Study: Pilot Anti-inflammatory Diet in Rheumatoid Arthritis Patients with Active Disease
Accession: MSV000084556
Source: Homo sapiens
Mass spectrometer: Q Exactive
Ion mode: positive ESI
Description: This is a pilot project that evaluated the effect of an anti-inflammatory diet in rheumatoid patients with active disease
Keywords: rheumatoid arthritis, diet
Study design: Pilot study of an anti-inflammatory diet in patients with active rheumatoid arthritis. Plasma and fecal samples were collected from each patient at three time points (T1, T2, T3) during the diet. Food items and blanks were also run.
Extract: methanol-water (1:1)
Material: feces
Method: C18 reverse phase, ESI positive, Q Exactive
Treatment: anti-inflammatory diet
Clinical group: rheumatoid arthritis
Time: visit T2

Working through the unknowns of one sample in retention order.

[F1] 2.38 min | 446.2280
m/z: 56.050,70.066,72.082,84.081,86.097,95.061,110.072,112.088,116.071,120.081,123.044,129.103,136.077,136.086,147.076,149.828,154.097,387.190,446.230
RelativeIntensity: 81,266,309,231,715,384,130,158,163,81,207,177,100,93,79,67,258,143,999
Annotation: Tentative composition C23H32N3O6+. Another ion of the same compound would help confirm this.

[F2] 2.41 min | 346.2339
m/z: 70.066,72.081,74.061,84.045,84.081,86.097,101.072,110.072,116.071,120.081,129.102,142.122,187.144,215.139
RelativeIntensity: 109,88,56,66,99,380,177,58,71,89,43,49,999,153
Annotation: [M+H]+ of C16H31N3O5; a weak lead is Thr-Leu-Ile, CCC(C)C(NC(=O)C(CC(C)C)NC(=O)C(N)C(C)O)C(=O)O or something close to it. Likely class: Polypeptides.
Chance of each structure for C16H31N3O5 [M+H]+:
  0.18 Thr-Ile-Ile, CCC(C)C(NC(=O)C(NC(=O)C(N)C(C)O)C(C)CC)C(=O)O
  0.05 Thr-Leu-Ile, CCC(C)C(NC(=O)C(CC(C)C)NC(=O)C(N)C(C)O)C(=O)O
  0.04 Thr-Ile-Leu, CCC(C)C(NC(=O)C(N)C(C)O)C(=O)NC(CC(C)C)C(=O)O
  0.73 not listed

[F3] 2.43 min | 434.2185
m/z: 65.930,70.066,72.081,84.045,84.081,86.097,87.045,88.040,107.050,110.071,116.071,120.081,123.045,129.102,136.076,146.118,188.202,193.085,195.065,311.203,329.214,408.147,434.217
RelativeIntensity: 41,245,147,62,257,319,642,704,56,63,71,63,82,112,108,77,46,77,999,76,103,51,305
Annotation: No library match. No confident formula. Small ions: 88.040 C3H6NO2+, 87.045 C4H7O2+, 86.097 C5H12N+, 84.081 C5H10N+, 70.066 C4H8N+. Often a marker: 86.097 (leucine or isoleucine immonium), 84.081 (lysine or pipecolate immonium), 70.066 (proline immonium); isomers are possible.

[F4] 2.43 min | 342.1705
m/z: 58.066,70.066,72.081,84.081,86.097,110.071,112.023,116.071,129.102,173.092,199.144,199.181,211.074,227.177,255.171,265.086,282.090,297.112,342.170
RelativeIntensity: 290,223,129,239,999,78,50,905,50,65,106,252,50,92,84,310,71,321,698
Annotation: C20H24NO4+; most likely C20H24NO4 as [M]+. No structure assigned.
Chance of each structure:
  0.11 Magnoflorine, COc1cc2c3c(c1[O-])-c1c(ccc(OC)c1O)CC3[N+](C)(C)CC2 as [M]+
  0.07 COc1cc2c(cc1O)CC1c3c(cc(O)c(OC)c3-2)CC[N+]1(C)C as [M]+
  0.06 CCN1CCc2cc(OC)c(O)c3c2C1Cc1cc(O)c(OC)cc1-3 as [M+H]+
  0.05 COc1ccc2c(c1O)-c1c(OC)c(O)cc3c1C(C2)[N+](C)(C)CC3 as [M]+
  0.04 COc1cc2c3c(c1O)-c1c(ccc(O)c1OC)CC3[N+](C)(C)CC2 as [M]+
  0.67 not listed

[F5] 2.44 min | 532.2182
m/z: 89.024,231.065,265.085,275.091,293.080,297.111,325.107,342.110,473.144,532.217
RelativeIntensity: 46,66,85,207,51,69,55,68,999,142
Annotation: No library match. Ranked ion formulas (unconfirmed): C27H34NO10+ (97% of fragment height).

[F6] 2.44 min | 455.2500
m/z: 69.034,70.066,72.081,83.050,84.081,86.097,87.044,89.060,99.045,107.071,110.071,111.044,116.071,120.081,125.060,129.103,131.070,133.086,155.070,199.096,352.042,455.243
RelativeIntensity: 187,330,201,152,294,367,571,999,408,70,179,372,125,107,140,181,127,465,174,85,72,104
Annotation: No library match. Ranked ion formulas (unconfirmed): C21H35N4O7+ (97% of fragment height). Small ions: 111.044 C6H7O2+, 99.045 C5H7O2+, 89.060 C4H9O2+, 87.044 C4H7O2+, 86.097 C5H12N+. Often a marker: 89.060 (polyethylene glycol unit), 86.097 (leucine or isoleucine immonium); isomers are possible.

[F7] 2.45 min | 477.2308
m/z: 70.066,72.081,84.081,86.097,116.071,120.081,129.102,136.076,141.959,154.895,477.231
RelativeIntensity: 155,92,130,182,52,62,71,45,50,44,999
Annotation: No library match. No confident formula. Small ions: 120.081 C8H10N+, 86.097 C5H12N+, 84.081 C5H10N+, 72.081 C4H10N+, 70.066 C4H8N+. Often a marker: 120.081 (phenylalanine immonium), 86.097 (leucine or isoleucine immonium), 84.081 (lysine or pipecolate immonium); isomers are possible.

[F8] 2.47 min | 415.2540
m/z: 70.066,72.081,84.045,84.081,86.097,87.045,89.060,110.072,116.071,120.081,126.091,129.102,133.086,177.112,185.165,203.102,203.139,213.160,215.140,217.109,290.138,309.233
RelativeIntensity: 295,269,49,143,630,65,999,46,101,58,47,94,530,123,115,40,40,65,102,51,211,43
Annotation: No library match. Ranked ion formulas (unconfirmed): C19H35N4O6+ (97% of fragment height). Small ions: 89.060 C4H9O2+, 86.097 C5H12N+, 84.081 C5H10N+, 72.081 C4H10N+, 70.066 C4H8N+. Often a marker: 89.060 (polyethylene glycol unit), 86.097 (leucine or isoleucine immonium), 70.066 (proline immonium); isomers are possible.

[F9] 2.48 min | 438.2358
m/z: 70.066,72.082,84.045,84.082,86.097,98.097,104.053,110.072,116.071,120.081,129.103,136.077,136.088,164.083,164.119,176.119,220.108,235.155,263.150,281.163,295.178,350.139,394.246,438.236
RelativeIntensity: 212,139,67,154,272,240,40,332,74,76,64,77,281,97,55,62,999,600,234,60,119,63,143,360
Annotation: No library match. No confident formula. Mass differences fit CO2 to 394.246. Small ions: 120.081 C8H10N+, 116.071 C5H10NO2+, 98.097 C6H12N+, 86.097 C5H12N+, 70.066 C4H8N+. Often a marker: 86.097 (leucine or isoleucine immonium), 70.066 (proline immonium); isomers are possible.

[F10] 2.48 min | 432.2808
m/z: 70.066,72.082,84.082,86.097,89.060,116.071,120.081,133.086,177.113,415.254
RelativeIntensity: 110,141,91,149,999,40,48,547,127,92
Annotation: Fragments: 177.113 C8H17O4+, 133.086 C6H13O3+, 89.060 C4H9O2+. Likely Nonaethylene glycol, OCCOCCOCCOCCOCCOCCOCCOCCOCCO (C18H38O10, [M+NH4]+). Likely class: Organooxygen compounds.
Chance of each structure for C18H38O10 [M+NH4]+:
  0.83 Nonaethylene glycol, OCCOCCOCCOCCOCCOCCOCCOCCOCCO
  0.17 not listed

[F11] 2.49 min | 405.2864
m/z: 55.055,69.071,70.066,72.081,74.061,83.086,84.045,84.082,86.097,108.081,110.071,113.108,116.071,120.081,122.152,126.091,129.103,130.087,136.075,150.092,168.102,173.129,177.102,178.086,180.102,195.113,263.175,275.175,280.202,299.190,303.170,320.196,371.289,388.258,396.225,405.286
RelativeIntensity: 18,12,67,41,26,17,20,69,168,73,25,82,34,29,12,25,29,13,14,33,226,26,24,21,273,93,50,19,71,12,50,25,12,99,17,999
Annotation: Tentative composition C22H37N4O3+.

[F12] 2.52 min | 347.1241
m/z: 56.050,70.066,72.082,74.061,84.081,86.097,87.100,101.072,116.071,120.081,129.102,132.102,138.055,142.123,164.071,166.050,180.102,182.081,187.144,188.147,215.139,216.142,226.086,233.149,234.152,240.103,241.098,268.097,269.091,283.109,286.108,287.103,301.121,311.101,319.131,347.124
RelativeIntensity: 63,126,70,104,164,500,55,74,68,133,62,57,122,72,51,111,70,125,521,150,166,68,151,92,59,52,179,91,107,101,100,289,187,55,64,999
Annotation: Fragments: 287.103 C15H15N2O4+, 241.098 C14H13N2O2+, 86.097 C5H12N+, 84.081 C5H10N+. Tentative composition C17H19N2O6+.

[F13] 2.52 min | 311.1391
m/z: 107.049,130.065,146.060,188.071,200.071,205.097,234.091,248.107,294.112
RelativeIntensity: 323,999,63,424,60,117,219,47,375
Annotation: [M+H]+ of C18H18N2O3; a weak lead is O=C(O)C(Cc1c[nH]c2ccccc12)NCc1ccc(O)cc1 or something close to it.
Chance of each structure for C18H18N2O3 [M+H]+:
  0.31 O=C(O)C(Cc1c[nH]c2ccccc12)NCc1ccc(O)cc1
  0.69 not listed

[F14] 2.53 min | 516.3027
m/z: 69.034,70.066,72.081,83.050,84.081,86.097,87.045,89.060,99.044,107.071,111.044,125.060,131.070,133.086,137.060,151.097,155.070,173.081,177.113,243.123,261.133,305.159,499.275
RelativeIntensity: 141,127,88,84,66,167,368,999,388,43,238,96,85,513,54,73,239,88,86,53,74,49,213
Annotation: Tentative composition C22H46NO12+.
Chance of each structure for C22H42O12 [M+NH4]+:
  0.28 OCCOCCOCCOCCOC1COC2C(OCCOCCOCCOCCO)COC12
  0.06 O=C(CCCCC(=O)OCCOCCOCCOCCO)OCCOCCOCCOCCO
  0.03 OCCOCCOCCOCCOCCOC1COC2C(OCCOCCOCCO)COC12 (in silico)
  0.63 not listed

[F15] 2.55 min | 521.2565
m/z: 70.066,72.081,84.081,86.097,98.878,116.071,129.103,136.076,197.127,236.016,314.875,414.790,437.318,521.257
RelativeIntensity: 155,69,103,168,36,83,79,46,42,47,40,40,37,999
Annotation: Tentative composition C23H38N4NaO8+. Another ion of the same compound would help confirm this.

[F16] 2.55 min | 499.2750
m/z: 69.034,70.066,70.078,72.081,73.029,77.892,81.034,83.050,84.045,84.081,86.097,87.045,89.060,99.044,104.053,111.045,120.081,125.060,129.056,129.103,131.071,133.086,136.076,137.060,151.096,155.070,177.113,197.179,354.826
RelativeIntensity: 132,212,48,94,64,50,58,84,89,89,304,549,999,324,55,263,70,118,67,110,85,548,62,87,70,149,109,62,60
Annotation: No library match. Ranked ion formulas (unconfirmed): C23H39N4O8+ (97% of fragment height). Small ions: 133.086 C6H13O3+, 99.044 C5H7O2+, 89.060 C4H9O2+, 87.045 C4H7O2+, 86.097 C5H12N+. Often a marker: 133.086 (polyethylene glycol unit), 89.060 (polyethylene glycol unit), 86.097 (leucine or isoleucine immonium); isomers are possible.
